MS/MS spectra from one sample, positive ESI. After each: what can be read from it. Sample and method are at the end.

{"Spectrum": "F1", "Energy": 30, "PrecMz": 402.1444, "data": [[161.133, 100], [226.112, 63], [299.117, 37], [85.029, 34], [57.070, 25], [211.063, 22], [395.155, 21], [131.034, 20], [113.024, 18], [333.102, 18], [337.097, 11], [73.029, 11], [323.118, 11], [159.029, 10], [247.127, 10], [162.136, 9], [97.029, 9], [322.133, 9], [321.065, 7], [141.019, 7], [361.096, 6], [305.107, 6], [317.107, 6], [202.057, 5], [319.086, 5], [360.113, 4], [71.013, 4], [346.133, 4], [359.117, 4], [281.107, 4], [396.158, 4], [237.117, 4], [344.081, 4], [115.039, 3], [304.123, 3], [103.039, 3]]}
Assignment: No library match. No confident formula. Losses from the precursor: C6H8O6 to 226.112. Small ions: 161.133 C12H17+, 159.029 C6H7O5+, 141.019 C6H5O4+, 131.034 C5H7O4+, 113.024 C5H5O3+, 97.029 C5H5O2+, 85.029 C4H5O2+, 73.029 C3H5O2+, 57.070 C4H9+.

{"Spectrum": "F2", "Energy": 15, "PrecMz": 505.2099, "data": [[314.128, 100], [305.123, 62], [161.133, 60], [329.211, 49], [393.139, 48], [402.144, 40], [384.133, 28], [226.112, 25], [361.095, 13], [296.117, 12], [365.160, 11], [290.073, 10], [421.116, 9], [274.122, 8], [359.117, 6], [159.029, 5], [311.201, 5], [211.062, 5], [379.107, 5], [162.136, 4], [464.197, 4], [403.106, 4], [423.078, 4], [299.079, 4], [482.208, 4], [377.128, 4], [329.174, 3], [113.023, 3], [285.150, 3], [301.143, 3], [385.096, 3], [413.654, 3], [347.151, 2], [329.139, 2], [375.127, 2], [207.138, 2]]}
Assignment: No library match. No confident formula. Small ions: 161.133 C12H17+, 159.029 C6H7O5+.

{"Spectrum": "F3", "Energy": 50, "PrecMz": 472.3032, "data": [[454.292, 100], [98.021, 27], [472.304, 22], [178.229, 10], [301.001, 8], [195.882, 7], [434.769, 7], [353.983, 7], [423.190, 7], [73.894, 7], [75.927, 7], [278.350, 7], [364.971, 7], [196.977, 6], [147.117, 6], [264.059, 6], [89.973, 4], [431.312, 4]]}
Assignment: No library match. Tentative formulas, best first: C26H43NNaO5+, score 0.26. Losses from the precursor: H2O to 454.292. Small ions: 147.117 C11H15+.

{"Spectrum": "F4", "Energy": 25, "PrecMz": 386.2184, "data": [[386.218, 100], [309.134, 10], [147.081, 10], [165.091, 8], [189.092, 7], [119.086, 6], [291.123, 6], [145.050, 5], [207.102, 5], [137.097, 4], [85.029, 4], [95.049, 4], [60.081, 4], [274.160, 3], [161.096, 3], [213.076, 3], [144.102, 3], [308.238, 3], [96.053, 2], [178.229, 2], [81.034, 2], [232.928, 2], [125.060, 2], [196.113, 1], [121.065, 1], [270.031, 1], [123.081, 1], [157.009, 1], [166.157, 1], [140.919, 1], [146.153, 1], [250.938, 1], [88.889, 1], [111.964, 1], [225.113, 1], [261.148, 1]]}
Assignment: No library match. Tentative formulas, best first: C19H32NO7+, score 0.51. Assuming C19H32NO7+: fragment formulas: 309.134 C16H21O6+, 291.123 C16H19O5+, 261.148 C16H21O3+, 225.113 C12H17O4+, 213.076 C10H13O5+, 207.102 C12H15O3+, 196.113 C14H14N+, 189.092 C12H13O2+, 165.091 C10H13O2+, 161.096 C11H13O+, 147.081 C10H11O+, 145.050 C6H9O4+, 137.097 C9H13O+, 125.060 C7H9O2+, 123.081 C8H11O+, 121.065 C8H9O+, 119.086 C9H11+, 95.049 C6H7O+, 85.029 C4H5O2+, 81.034 C5H5O+.

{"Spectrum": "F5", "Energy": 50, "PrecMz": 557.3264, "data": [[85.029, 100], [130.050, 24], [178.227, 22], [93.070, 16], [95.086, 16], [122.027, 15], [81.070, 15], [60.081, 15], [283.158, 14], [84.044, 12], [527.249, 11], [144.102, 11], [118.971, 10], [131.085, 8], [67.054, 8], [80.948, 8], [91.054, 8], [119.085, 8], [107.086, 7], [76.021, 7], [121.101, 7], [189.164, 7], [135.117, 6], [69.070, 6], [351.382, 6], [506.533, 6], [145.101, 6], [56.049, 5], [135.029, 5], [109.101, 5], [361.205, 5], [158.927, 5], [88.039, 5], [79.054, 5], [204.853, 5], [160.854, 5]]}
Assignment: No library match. Tentative formulas, best first: C28H49N2O7S+, score 0.21. Small ions: 144.102 C7H14NO2+, 135.117 C10H15+, 131.085 C10H11+, 130.050 C5H8NO3+, 121.101 C9H13+, 119.085 C9H11+, 109.101 C8H13+, 107.086 C8H11+, 95.086 C7H11+, 93.070 C7H9+, 91.054 C7H7+, 88.039 C3H6NO2+, 85.029 C4H5O2+, 84.044 C4H6NO+, 81.070 C6H9+, 79.054 C6H7+, 69.070 C5H9+, 67.054 C5H7+, 60.081 C3H10N+, 56.049 C3H6N+. Often a marker: 85.029 (the acylcarnitine marker); isomers are possible.

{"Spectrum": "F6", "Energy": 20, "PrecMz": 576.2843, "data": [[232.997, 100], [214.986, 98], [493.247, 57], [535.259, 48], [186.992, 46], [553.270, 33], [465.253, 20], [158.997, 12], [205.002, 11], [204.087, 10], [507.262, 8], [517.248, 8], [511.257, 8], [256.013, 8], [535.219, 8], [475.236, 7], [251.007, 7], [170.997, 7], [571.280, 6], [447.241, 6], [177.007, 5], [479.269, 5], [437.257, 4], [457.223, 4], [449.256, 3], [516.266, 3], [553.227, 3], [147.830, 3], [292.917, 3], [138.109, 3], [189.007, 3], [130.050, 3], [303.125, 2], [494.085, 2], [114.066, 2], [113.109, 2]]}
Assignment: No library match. Tentative formulas, best first: C27H46NO10S+, score 0.76. Assuming C27H46NO10S+: peaks explained: 535.259 C25H43O10S+, 517.248 C25H41O9S+, 511.257 C23H43O10S+, 507.262 C24H43O9S+, 493.247 C23H41O9S+, 479.269 C23H43O8S+, 475.236 C23H39O8S+, 465.253 C22H41O8S+, 447.241 C22H39O7S+, 256.013 C6H10NO8S+, 251.007 C4H11O10S+, 232.997 C4H9O9S+, 214.986 C4H7O8S+, 205.002 C3H9O8S+, 204.087 C8H14NO5+, 186.992 C3H7O7S+, 170.997 C3H7O6S+, 158.997 C2H7O6S+.

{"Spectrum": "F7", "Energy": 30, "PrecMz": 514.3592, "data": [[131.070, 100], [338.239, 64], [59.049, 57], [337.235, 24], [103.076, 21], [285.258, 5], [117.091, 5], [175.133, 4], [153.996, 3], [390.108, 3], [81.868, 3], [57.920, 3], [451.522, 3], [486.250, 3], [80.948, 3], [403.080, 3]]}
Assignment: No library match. No confident formula. Small ions: 131.070 C6H11O3+, 103.076 C5H11O2+, 59.049 C3H7O+.

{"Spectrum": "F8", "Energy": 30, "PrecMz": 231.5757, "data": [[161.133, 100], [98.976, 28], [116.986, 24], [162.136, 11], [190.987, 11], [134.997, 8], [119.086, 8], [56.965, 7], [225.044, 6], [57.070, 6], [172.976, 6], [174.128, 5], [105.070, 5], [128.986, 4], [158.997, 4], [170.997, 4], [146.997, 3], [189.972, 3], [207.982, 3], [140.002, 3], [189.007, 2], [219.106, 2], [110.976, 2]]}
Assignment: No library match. No confident formula.

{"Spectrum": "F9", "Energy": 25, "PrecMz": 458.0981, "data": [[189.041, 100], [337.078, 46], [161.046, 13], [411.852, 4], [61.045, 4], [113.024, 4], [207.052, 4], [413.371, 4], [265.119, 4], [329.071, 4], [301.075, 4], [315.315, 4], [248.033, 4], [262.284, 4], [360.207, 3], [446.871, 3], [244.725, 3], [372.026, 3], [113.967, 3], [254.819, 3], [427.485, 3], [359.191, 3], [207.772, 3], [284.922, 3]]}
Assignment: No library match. No confident formula.

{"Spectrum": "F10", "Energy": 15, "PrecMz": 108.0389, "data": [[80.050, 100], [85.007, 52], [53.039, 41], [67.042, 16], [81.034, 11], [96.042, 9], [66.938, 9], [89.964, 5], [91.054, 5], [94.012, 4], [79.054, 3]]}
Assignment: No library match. No confident formula.

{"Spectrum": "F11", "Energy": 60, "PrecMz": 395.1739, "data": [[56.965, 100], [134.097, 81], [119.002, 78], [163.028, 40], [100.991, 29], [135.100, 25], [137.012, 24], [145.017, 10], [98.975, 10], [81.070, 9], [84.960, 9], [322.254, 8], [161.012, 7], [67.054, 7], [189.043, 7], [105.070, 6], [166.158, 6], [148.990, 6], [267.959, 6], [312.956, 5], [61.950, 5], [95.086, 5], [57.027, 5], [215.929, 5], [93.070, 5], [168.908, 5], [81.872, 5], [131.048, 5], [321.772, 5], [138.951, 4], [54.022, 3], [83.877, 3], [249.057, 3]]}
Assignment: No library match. No confident formula. Small ions: 134.097 C9H12N+, 105.070 C8H9+, 95.086 C7H11+, 93.070 C7H9+, 81.070 C6H9+, 67.054 C5H7+.

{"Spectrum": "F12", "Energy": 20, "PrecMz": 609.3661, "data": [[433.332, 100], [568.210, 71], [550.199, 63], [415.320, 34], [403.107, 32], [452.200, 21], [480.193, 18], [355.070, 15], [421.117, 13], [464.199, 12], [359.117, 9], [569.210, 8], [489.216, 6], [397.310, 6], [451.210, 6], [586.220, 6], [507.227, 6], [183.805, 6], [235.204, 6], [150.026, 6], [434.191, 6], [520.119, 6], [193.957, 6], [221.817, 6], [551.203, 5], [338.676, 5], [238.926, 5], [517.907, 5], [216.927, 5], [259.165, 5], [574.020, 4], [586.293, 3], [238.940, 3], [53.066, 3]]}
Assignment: Ion formula probably C33H53O10+. A better scan would help confirm this. Much of the strong signal is not assigned to this ion.

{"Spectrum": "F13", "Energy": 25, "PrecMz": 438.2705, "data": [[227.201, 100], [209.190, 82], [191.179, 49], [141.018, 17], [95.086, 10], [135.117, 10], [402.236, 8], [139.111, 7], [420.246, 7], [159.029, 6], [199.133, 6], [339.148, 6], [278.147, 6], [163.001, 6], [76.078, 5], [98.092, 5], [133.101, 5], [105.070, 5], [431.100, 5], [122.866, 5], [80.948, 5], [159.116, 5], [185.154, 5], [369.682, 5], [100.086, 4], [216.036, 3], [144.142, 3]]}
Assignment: Ion C20H40NO9+, likely [M+NH4]+ of C20H36O9; structure open. Likely class: Fatty Acyls. A better scan would help confirm this.
Peak assignments: 227.201 = C14H27O2+; 209.190 = C14H25O+; 199.133 = C11H19O3+; 191.179 = C14H23+; 185.154 = C11H21O2+; 159.029 = C6H7O5+; 141.018 = C6H5O4+; 139.111 = C9H15O+; 135.117 = C10H15+; 133.101 = C10H13+; 105.070 = C8H9+; 95.086 = C7H11+

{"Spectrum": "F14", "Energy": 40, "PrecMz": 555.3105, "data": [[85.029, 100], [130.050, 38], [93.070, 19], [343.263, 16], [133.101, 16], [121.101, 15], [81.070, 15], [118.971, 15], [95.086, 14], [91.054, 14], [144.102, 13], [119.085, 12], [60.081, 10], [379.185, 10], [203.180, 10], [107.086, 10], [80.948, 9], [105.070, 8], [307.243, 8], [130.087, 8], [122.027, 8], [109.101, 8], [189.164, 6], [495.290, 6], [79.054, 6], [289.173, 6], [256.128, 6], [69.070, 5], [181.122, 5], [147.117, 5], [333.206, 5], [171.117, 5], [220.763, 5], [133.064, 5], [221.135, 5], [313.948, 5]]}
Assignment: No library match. Tentative formulas, best first: C28H47N2O7S+, score 0.55. Assuming C28H47N2O7S+: assigned ions: 495.290 C26H43N2O5S+, 343.263 C23H35O2+, 333.206 C20H29O4+, 289.173 C17H25N2S+, 203.180 C15H23+, 189.164 C14H21+, 181.122 C11H17O2+, 171.117 C13H15+, 147.117 C11H15+, 144.102 C7H14NO2+, 133.101 C10H13+, 133.064 C9H9O+, 130.087 C6H12NO2+, 130.050 C5H8NO3+, 122.027 C3H8NO2S+, 121.101 C9H13+, 119.085 C9H11+, 109.101 C8H13+, 107.086 C8H11+, 105.070 C8H9+, 95.086 C7H11+, 93.070 C7H9+, 91.054 C7H7+, 85.029 C4H5O2+, 81.070 C6H9+, 79.054 C6H7+, 69.070 C5H9+, 60.081 C3H10N+.

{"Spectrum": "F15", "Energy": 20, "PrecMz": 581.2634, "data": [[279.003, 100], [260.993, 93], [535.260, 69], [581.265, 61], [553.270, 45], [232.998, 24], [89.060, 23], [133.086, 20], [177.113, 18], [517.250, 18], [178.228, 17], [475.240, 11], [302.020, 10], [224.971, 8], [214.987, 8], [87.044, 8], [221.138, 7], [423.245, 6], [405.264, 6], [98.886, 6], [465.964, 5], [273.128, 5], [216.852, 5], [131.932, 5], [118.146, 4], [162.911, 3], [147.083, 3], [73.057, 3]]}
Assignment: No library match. No confident formula. Losses from the precursor: CO to 553.270. Small ions: 133.086 C6H13O3+, 89.060 C4H9O2+, 87.044 C4H7O2+. Often a marker: 133.086 (polyethylene glycol unit), 89.060 (polyethylene glycol unit); isomers are possible.

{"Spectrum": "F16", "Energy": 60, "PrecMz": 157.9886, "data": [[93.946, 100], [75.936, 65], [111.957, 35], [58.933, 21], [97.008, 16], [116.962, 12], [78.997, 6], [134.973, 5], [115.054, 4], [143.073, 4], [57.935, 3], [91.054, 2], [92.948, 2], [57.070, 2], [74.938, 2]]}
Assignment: Reads as inorganic or metal-containing ion.

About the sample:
Organism listed for the study: Homo sapiens
Study: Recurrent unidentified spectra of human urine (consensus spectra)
